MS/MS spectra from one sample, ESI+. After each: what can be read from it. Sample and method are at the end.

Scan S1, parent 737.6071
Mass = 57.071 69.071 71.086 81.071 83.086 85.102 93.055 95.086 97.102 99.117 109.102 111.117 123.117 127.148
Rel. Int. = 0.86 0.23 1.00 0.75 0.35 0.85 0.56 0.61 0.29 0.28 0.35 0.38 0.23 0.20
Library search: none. No formula scored well. By mass alone: 127.148 C9H19+, 123.117 C9H15+, 111.117 C8H15+, 109.102 C8H13+, 99.117 C7H15+, 97.102 C7H13+, 95.086 C7H11+, 93.055 C3H9O3+, 85.102 C6H13+, 83.086 C6H11+, 81.071 C6H9+. RT 2295 s.

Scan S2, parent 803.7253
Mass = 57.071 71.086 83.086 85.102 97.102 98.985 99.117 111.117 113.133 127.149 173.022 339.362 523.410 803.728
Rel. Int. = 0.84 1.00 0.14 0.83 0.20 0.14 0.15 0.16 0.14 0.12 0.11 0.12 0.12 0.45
Ion formula probably C48H100O6P+. Confidence 0.56. RT 2273 s.
Fragment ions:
  57.071: C4H9+
  71.086: C5H11+
  83.086: C6H11+
  85.102: C6H13+
  97.102: C7H13+
  98.985: H4O4P+
  99.117: C7H15+
  111.117: C8H15+
  113.133: C8H17+
  127.149: C9H19+
  173.022: C3H10O6P+
  803.728: C48H100O6P+ precursor

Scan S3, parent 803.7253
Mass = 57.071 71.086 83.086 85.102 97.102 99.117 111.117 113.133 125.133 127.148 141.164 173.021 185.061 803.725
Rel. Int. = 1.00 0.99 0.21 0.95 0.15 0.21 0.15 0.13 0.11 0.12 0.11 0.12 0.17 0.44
Ion formula probably C48H100O6P+. Confidence 0.56. RT 2298 s.
Fragment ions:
  57.071: C4H9+
  71.086: C5H11+
  83.086: C6H11+
  85.102: C6H13+
  97.102: C7H13+
  99.117: C7H15+
  111.117: C8H15+
  113.133: C8H17+
  125.133: C9H17+
  127.148: C9H19+
  141.164: C10H21+
  173.021: C3H10O6P+
  803.725: C48H100O6P+ precursor

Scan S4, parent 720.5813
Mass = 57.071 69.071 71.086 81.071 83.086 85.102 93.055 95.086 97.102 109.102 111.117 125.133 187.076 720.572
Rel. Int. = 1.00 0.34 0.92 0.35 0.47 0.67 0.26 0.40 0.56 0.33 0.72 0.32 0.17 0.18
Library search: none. No formula scored well. By mass alone: 125.133 C9H17+, 111.117 C8H15+, 109.102 C8H13+, 97.102 C7H13+, 95.086 C7H11+, 93.055 C3H9O3+, 85.102 C6H13+, 83.086 C6H11+, 81.071 C6H9+. RT 2281 s.

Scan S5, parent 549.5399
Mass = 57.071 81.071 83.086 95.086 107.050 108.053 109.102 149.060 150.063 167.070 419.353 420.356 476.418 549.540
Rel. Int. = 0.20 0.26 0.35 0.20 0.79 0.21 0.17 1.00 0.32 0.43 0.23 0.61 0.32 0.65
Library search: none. No formula scored well. By mass alone: 109.102 C8H13+, 107.050 C7H7O+, 95.086 C7H11+, 83.086 C6H11+, 81.071 C6H9+. RT 2273 s.

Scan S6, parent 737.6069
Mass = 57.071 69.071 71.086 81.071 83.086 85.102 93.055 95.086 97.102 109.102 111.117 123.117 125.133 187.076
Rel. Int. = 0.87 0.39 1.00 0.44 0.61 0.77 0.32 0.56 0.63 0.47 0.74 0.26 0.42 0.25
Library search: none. No formula scored well. By mass alone: 125.133 C9H17+, 123.117 C9H15+, 111.117 C8H15+, 109.102 C8H13+, 97.102 C7H13+, 95.086 C7H11+, 93.055 C3H9O3+, 85.102 C6H13+, 83.086 C6H11+, 81.071 C6H9+, 71.086 C5H11+, 69.071 C5H9+. RT 2271 s.

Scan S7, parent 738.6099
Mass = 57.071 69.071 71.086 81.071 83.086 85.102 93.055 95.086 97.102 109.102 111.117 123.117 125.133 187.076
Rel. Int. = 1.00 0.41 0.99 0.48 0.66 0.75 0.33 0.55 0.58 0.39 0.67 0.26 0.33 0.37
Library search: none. No formula scored well. By mass alone: 125.133 C9H17+, 123.117 C9H15+, 111.117 C8H15+, 109.102 C8H13+, 97.102 C7H13+, 95.086 C7H11+, 93.055 C3H9O3+, 85.102 C6H13+, 83.086 C6H11+, 81.071 C6H9+, 71.086 C5H11+, 69.071 C5H9+. RT 2272 s.

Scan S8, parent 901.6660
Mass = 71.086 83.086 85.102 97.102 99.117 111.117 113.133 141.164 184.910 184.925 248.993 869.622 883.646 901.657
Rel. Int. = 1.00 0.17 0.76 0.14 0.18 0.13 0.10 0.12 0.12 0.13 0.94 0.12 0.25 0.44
[M+H]+ of C47H98O11P2; a weak lead is PGP-Me, COP(=O)(O)OCC(O)COP(=O)(O)OCC(COCCC(C)CCCC(C)CCCC(C)CCCC(C)C)OCCC(C)CCCC(C)CCCC(C)CCCC(C)C or something close to it. Confidence 0.51. RT 2298 s.
Structure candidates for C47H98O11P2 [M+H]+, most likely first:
  PGP-Me, COP(=O)(O)OCC(O)COP(=O)(O)OCC(COCCC(C)CCCC(C)CCCC(C)CCCC(C)C)OCCC(C)CCCC(C)CCCC(C)CCCC(C)C (0.51)
  something else (0.49)
Fragment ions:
  71.086: C5H11+
  83.086: C6H11+
  85.102: C6H13+
  97.102: C7H13+
  99.117: C7H15+
  111.117: C8H15+
  113.133: C8H17+
  141.164: C10H21+
  248.993: C4H11O8P2+

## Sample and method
Organism or sample type: Halapricum desulfurican
Instrument: Q Exactive
Strain: HSR12-1
Material: archaeal cells, intact polar lipids
Study: Lipidome of archaea From Hypersaline Lakes1
Accession: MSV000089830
